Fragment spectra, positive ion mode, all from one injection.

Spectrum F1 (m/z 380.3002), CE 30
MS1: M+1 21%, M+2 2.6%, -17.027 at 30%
(57.070;126) (C4H9+)|(71.086;281) (C5H11+)|(85.101;166) (C6H13+)|(89.060;77) (C4H9O2+)|(126.022;43)|(133.086;81)|(199.169;922) (C12H23O2+)|(200.173;51)|(213.185;999)|(214.188;63)|(363.274;162) (C19H39O6+).
Composition C19H42NO6+; not identified further. Likely class: Fatty Acyls. It comes off at 13.4 min.

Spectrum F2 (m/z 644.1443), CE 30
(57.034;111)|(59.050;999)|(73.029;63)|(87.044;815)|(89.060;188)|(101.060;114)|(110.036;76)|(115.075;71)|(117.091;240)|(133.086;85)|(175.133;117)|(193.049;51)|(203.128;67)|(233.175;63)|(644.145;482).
Low-mass fragments fit 117.091 C6H13O2+, 115.075 C6H11O2+, 101.060 C5H9O2+, 89.060 C4H9O2+, 87.044 C4H7O2+, 73.029 C3H5O2+, 59.050 C3H7O+, 57.034 C3H5O+. No formula scored well. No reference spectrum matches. The spectrum may be mixed. It comes off at 13.4 min.

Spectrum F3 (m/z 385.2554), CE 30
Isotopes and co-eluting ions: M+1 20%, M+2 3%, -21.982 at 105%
(69.070;13) (C5H9+)|(81.070;20) (C6H9+)|(83.086;8) (C6H11+)|(95.085;17) (C7H11+)|(99.080;8) (C6H11O+)|(107.085;10) (C8H11+)|(109.101;10) (C8H13+)|(121.101;13) (C9H13+)|(133.065;13) (C9H9O+)|(133.101;8)|(135.117;8) (C10H15+)|(147.116;8)|(161.133;8) (C12H17+)|(165.090;8) (C10H13O2+)|(193.049;10)|(324.326;11)|(367.335;32)|(385.256;999) (precursor).
C19H38NaO6+; most likely C19H38O6 as [M+Na]+. No structure assigned. Likely class: Fatty Acyls. This ion alone may not settle the call. It comes off at 13.4 min.

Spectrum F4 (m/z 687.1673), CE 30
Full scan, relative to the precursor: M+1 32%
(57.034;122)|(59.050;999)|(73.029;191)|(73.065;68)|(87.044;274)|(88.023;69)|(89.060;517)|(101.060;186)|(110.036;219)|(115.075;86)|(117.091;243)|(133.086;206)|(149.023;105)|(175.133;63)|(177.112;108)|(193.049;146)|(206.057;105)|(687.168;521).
Low-mass fragments fit 117.091 C6H13O2+, 115.075 C6H11O2+, 101.060 C5H9O2+, 89.060 C4H9O2+, 87.044 C4H7O2+, 73.065 C4H9O+, 73.029 C3H5O2+, 59.050 C3H7O+, 57.034 C3H5O+. No formula scored well. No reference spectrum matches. It comes off at 13.4 min.

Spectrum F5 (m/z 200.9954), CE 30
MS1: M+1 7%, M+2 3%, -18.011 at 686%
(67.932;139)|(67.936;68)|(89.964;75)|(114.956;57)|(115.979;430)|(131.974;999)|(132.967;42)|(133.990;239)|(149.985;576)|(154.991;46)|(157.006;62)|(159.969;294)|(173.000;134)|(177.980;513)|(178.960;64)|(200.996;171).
Likely inorganic or metal-containing ion. It comes off at 13.4 min.

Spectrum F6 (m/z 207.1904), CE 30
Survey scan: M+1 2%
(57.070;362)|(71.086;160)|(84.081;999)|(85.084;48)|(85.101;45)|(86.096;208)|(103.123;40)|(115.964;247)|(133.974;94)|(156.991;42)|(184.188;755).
No formula scored well. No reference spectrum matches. It comes off at 13.4 min.

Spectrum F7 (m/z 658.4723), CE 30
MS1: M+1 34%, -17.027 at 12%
(59.050;203) (C3H7O+)|(89.060;57) (C4H9O2+)|(101.060;999) (C5H9O2+)|(117.091;56) (C6H13O2+)|(658.473;52) (precursor).
C32H68NO12+; most likely C32H64O12 as [M+NH4]+. No structure assigned. It comes off at 13.4 min.
Ranked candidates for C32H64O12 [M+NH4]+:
- 0.06 CC(=O)OC(C)COC(C)COC(C)COC(C)COC(C)COC(C)COC(C)COC(C)COC(C)COC(C)CO (in silico)
- 0.04 CC(=O)OCC(C)OCC(C)OCC(C)OCC(C)OCC(C)OCC(C)OCC(C)OCC(C)OCC(C)OCC(C)O (in silico)
- 0.03 CCC(=O)OCCOCC(C)OCC(C)OCC(C)OCC(C)OCC(C)OCC(C)OCC(C)OCC(C)OCC(C)O (in silico)
- 0.87 other

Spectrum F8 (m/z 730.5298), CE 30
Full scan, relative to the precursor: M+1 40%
(57.034;127) (C3H5O+)|(59.050;999) (C3H7O+)|(73.029;71) (C3H5O2+)|(87.044;163) (C4H7O2+)|(89.060;223) (C4H9O2+)|(97.065;73) (C6H9O+)|(101.060;98) (C5H9O2+)|(110.036;102) (C6H6O2+•)|(115.075;387) (C6H11O2+)|(117.091;305) (C6H13O2+)|(133.086;114)|(149.023;44) (C8H5O3+)|(175.133;143) (C9H19O3+)|(177.112;51) (C8H17O4+)|(193.050;60) (C10H9O4+)|(206.057;50)|(233.175;70) (C12H25O4+)|(730.534;170) (precursor).
C36H76NO13+; most likely C36H72O13 as [M+NH4]+. No structure assigned. It comes off at 13.4 min.
Ranked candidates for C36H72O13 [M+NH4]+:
- 0.11 CC(O)COC(C)COC(C)COC(C)COC(C)COC(C)COC(C)COC(C)COC(C)COC(C)COC(C)COCC1CO1 (in silico)
- 0.03 CC(CO)OCC(C)OCC(C)OCC(C)OCC(C)OCC(C)OCC(C)OCC(C)OCC(C)OCC(C)OCC(C)OCC1CO1 (in silico)
- 0.86 other

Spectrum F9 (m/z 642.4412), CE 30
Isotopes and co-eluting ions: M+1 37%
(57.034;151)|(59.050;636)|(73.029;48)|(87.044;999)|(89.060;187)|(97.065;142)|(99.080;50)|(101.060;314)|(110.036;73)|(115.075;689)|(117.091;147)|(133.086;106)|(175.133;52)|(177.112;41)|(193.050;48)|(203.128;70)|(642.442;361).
Low-mass fragments fit 117.091 C6H13O2+, 115.075 C6H11O2+, 101.060 C5H9O2+, 97.065 C6H9O+, 89.060 C4H9O2+, 87.044 C4H7O2+, 59.050 C3H7O+, 57.034 C3H5O+. Ranked ion formulas (unconfirmed): C31H64NO12+, score 0.37. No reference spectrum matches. It comes off at 13.4 min.

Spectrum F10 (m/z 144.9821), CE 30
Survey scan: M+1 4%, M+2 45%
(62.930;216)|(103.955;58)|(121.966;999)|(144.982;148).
Likely inorganic or metal-containing ion. It comes off at 13.5 min.

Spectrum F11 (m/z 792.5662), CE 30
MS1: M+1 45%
(57.070;136) (C4H9+)|(59.050;295) (C3H7O+)|(71.086;153) (C5H11+)|(73.029;63) (C3H5O2+)|(73.065;67) (C4H9O+)|(85.101;172) (C6H13+)|(87.044;247) (C4H7O2+)|(89.060;999) (C4H9O2+)|(110.036;70)|(117.091;136) (C6H13O2+)|(131.070;49) (C6H11O3+)|(133.086;454)|(177.112;160) (C8H17O4+)|(193.049;46) (C10H9O4+)|(775.541;86) (C38H79O15+)|(792.567;282) (precursor).
Tentatively CCCCCCCCCCOCCOCCOCCOCCOCCOCCOCCOCCOCCOCCOCCOCCOCCOCCO or a related isomer (C38H78O15, [M+NH4]+). Likely class: Organooxygen compounds. It comes off at 13.5 min.
Ranked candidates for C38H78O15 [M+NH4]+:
- 0.69 CCCCCCCCCCOCCOCCOCCOCCOCCOCCOCCOCCOCCOCCOCCOCCOCCOCCO
- 0.31 other

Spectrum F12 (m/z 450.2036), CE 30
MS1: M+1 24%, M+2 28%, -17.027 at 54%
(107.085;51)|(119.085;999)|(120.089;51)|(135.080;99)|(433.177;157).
Neutral losses: NH3 to 433.177. Low-mass fragments fit 119.085 C9H11+, 107.085 C8H11+. Ranked ion formulas (unconfirmed): C25H28N3O5+, score 0.17; C20H33N3NaO5S+, score 0.13; C22H32N3O5S+, score 0.13. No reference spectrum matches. It comes off at 13.5 min.

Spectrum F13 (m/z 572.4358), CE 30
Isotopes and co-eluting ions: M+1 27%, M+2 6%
(57.071;151) (C4H9+)|(59.050;111) (C3H7O+)|(71.086;208) (C5H11+)|(85.101;206) (C6H13+)|(87.044;76) (C4H7O2+)|(89.060;999) (C4H9O2+)|(101.060;60) (C5H9O2+)|(117.091;46) (C6H13O2+)|(133.086;464)|(141.164;41) (C10H21+)|(177.112;143) (C8H17O4+)|(415.254;141) (C18H39O10+)|(555.411;273) (C28H59O10+)|(556.414;41)|(572.438;287) (precursor).
Tentatively CCCCCCCCCCOCCOCCOCCOCCOCCOCCOCCOCCOCCO or a related isomer (C28H58O10, [M+NH4]+). Likely class: Organooxygen compounds. It comes off at 13.5 min.
Ranked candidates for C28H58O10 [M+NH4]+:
- 0.52 CCCCCCCCCCOCCOCCOCCOCCOCCOCCOCCOCCOCCO
- 0.04 CC(C)CCCCCCCOCCOCCOCCOCCOCCOCCOCCOCCOCCO
- 0.44 other

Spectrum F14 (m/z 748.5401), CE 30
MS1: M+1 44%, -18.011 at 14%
(57.071;140) (C4H9+)|(59.050;206) (C3H7O+)|(71.086;178) (C5H11+)|(73.029;47) (C3H5O2+)|(73.065;63) (C4H9O+)|(85.101;172) (C6H13+)|(87.044;181) (C4H7O2+)|(89.060;999) (C4H9O2+)|(110.036;49)|(117.091;100) (C6H13O2+)|(133.086;431)|(177.112;141) (C8H17O4+)|(221.138;44) (C10H21O5+)|(591.359;43) (C26H55O14+)|(731.515;120) (C36H75O14+)|(748.541;335) (precursor).
Tentatively CCCCCCCCCCOCCOCCOCCOCCOCCOCCOCCOCCOCCOCCOCCOCCOCCO or a related isomer (C36H74O14, [M+NH4]+). It comes off at 13.5 min.
Ranked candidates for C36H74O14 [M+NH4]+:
- 0.63 CCCCCCCCCCOCCOCCOCCOCCOCCOCCOCCOCCOCCOCCOCCOCCOCCO
- 0.37 other

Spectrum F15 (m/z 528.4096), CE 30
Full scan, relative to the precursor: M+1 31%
(57.071;153) (C4H9+)|(59.050;67) (C3H7O+)|(71.086;199) (C5H11+)|(85.101;207) (C6H13+)|(87.044;58) (C4H7O2+)|(89.060;999) (C4H9O2+)|(133.086;525)|(177.112;167) (C8H17O4+)|(371.228;259) (C16H35O9+)|(511.384;384) (C26H55O9+)|(512.387;50)|(528.410;287) (precursor).
Tentatively CCCCCCCCCCOCCOCCOCCOCCOCCOCCOCCOCCO or a related isomer (C26H54O9, [M+NH4]+). Likely class: Organooxygen compounds. It comes off at 13.5 min.
Ranked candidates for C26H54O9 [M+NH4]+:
- 0.60 CCCCCCCCCCOCCOCCOCCOCCOCCOCCOCCOCCO
- 0.04 CC(C)CCCCCCCOCCOCCOCCOCCOCCOCCOCCOCCO
- 0.36 other

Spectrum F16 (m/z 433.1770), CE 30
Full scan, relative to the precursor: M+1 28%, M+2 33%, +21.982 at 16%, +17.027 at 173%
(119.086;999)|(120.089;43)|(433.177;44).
Low-mass fragments fit 119.086 C9H11+. Ranked ion formulas (unconfirmed): C25H25N2O5+, score 0.13. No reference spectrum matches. It comes off at 13.5 min.

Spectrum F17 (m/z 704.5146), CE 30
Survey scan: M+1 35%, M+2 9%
(57.070;147) (C4H9+)|(59.050;109) (C3H7O+)|(71.086;184) (C5H11+)|(73.065;56) (C4H9O+)|(85.101;180) (C6H13+)|(87.044;147) (C4H7O2+)|(89.060;999) (C4H9O2+)|(117.091;70) (C6H13O2+)|(133.086;429)|(177.112;137) (C8H17O4+)|(221.138;42) (C10H21O5+)|(547.332;54) (C24H51O13+)|(687.488;146) (C34H71O13+)|(704.515;358) (precursor).
Tentatively CCCCCCCCCCOCCOCCOCCOCCOCCOCCOCCOCCOCCOCCOCCOCCO or a related isomer (C34H70O13, [M+NH4]+). Likely class: Organooxygen compounds. It comes off at 13.5 min.
Ranked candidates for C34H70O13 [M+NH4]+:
- 0.52 CCCCCCCCCCOCCOCCOCCOCCOCCOCCOCCOCCOCCOCCOCCOCCO
- 0.48 other

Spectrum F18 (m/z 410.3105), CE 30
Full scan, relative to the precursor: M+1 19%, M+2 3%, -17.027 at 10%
(57.071;184) (C4H9+)|(59.050;180) (C3H7O+)|(71.086;212) (C5H11+)|(85.101;196) (C6H13+)|(87.044;392) (C4H7O2+)|(89.060;731) (C4H9O2+)|(103.039;984) (C4H7O3+)|(103.075;164) (C5H11O2+)|(121.086;304) (C5H13O3+)|(131.070;263) (C6H11O3+)|(133.086;485)|(147.065;132) (C6H11O4+)|(151.096;57) (C6H15O4+)|(207.123;352) (C9H19O5+)|(235.118;293)|(253.128;999) (C10H21O7+)|(393.284;318) (C20H41O7+)|(410.309;76) (precursor).
Tentatively 2-[2-[2-[2-(2-decoxyethoxy)ethoxy]ethoxy]ethoxy]acetic acid, CCCCCCCCCCOCCOCCOCCOCCOCC(=O)O or a related isomer (C20H40O7, [M+NH4]+). Likely class: Carboxylic acids and derivatives. It comes off at 13.5 min.
Ranked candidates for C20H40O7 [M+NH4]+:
- 0.56 2-[2-[2-[2-(2-decoxyethoxy)ethoxy]ethoxy]ethoxy]acetic acid, CCCCCCCCCCOCCOCCOCCOCCOCC(=O)O
- 0.44 other

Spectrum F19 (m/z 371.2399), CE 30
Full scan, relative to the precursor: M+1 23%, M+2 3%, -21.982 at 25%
(57.070;6) (C4H9+)|(71.086;5) (C5H11+)|(81.070;6) (C6H9+)|(89.060;8) (C4H9O2+)|(109.101;5) (C8H13+)|(111.044;6) (C6H7O2+)|(129.055;9) (C6H9O3+)|(147.065;12) (C6H11O4+)|(258.242;7)|(313.234;12) (C16H34NaO4+)|(327.215;10)|(371.240;999) (precursor).
C18H36NaO6+; most likely C18H36O6 as [M+Na]+. No structure assigned. It comes off at 13.5 min.
Ranked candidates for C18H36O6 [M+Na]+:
- 0.49 2-[2-[2-(2-decoxyethoxy)ethoxy]ethoxy]acetic acid, CCCCCCCCCCOCCOCCOCCOCC(=O)O
- 0.51 other

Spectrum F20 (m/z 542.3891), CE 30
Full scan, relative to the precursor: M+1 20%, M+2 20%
(57.070;258) (C4H9+)|(59.050;378) (C3H7O+)|(71.086;264) (C5H11+)|(73.065;110) (C4H9O+)|(85.101;316) (C6H13+)|(87.044;415) (C4H7O2+)|(89.060;999) (C4H9O2+)|(101.060;254) (C5H9O2+)|(103.039;939) (C4H7O3+)|(103.075;113) (C5H11O2+)|(131.070;152) (C6H11O3+)|(133.086;478)|(147.065;139) (C6H11O4+)|(177.112;124) (C8H17O4+)|(191.091;155) (C8H15O5+)|(385.206;364) (C16H33O10+)|(525.363;310) (C26H53O10+)|(542.390;628) (precursor).
Likely CCCCCCCCCCOCCOCCOCCOCCOCCOCCOCCOCC(=O)O or a close isomer (C26H52O10, [M+NH4]+). Likely class: Carboxylic acids and derivatives. It comes off at 13.5 min.
Ranked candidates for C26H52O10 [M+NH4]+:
- 0.75 CCCCCCCCCCOCCOCCOCCOCCOCCOCCOCCOCC(=O)O
- 0.25 other

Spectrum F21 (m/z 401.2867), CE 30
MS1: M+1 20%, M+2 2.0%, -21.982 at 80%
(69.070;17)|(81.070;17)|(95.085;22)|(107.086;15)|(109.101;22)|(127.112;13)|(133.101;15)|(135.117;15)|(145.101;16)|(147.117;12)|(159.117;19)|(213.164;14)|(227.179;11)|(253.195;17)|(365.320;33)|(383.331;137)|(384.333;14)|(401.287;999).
Composition C20H42NaO6+; not identified further. This ion alone may not settle the call. It comes off at 13.5 min.

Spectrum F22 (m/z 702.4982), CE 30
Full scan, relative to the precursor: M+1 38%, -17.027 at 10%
(57.034;86) (C3H5O+)|(59.050;999) (C3H7O+)|(87.044;438) (C4H7O2+)|(89.060;104) (C4H9O2+)|(115.075;53) (C6H11O2+)|(117.091;341) (C6H13O2+)|(133.086;47)|(175.133;187) (C9H19O3+)|(233.175;93) (C12H25O4+)|(702.500;163) (precursor).
Best ion formula, uncertain: C34H72NO13+. The call may need more than this one scan. It comes off at 13.5 min.

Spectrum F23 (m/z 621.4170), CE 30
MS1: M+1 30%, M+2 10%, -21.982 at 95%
(57.034;8) (C3H5O+)|(59.050;78) (C3H7O+)|(69.043;17)|(69.047;51)|(73.029;9) (C3H5O2+)|(87.044;18) (C4H7O2+)|(89.060;31) (C4H9O2+)|(101.060;12) (C5H9O2+)|(110.036;10) (C6H6O2+•)|(117.091;21) (C6H13O2+)|(133.086;14)|(149.023;15) (C8H5O3+)|(175.133;9) (C9H19O3+)|(193.049;12) (C10H9O4+)|(206.057;6)|(237.075;6) (C12H13O5+)|(621.418;999) (precursor).
Tentatively CCCCCCCCCCOCCOCCOCCOCCOCCOCCOCCOCCOCCOCCO or a related isomer (C30H62O11, [M+Na]+). Likely class: Organooxygen compounds. This ion alone may not settle the call. It comes off at 13.5 min.

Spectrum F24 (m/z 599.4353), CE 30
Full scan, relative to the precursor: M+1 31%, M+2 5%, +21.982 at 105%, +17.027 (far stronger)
(57.070;125) (C4H9+)|(59.050;207) (C3H7O+)|(71.086;178) (C5H11+)|(73.065;45) (C4H9O+)|(85.101;171) (C6H13+)|(87.044;110) (C4H7O2+)|(89.060;999) (C4H9O2+)|(117.091;99) (C6H13O2+)|(133.086;538)|(141.164;57) (C10H21+)|(177.112;215) (C8H17O4+)|(221.138;52) (C10H21O5+)|(459.280;80) (C20H43O11+)|(599.437;42) (precursor).
Tentatively CCCCCCCCCCOCCOCCOCCOCCOCCOCCOCCOCCOCCOCCO or a related isomer (C30H62O11, [M+H]+). Likely class: Organooxygen compounds. It comes off at 13.5 min.
Ranked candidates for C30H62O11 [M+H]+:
- 0.59 CCCCCCCCCCOCCOCCOCCOCCOCCOCCOCCOCCOCCOCCO
- 0.03 CCCCCCC(CCC)OCCOCCOCCOCCOCCOCCOCCOCCOCCOCCO
- 0.38 other

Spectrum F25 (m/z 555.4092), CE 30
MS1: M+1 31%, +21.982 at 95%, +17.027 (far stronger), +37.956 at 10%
(57.070;137) (C4H9+)|(71.086;181) (C5H11+)|(73.065;40) (C4H9O+)|(85.101;189) (C6H13+)|(87.044;74) (C4H7O2+)|(89.060;999) (C4H9O2+)|(133.086;540)|(141.164;46) (C10H21+)|(177.112;198) (C8H17O4+)|(221.138;44) (C10H21O5+)|(415.254;113) (C18H39O10+)|(555.411;54) (precursor).
Tentatively CCCCCCCCCCOCCOCCOCCOCCOCCOCCOCCOCCOCCO or a related isomer (C28H58O10, [M+H]+). Likely class: Organooxygen compounds. It comes off at 13.5 min.
Ranked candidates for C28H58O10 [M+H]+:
- 0.52 CCCCCCCCCCOCCOCCOCCOCCOCCOCCOCCOCCOCCO
- 0.06 CC(C)CCCCCCCOCCOCCOCCOCCOCCOCCOCCOCCOCCO
- 0.42 other

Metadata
Mass spectrometer: Thermo Scientific Q Exactive Plus
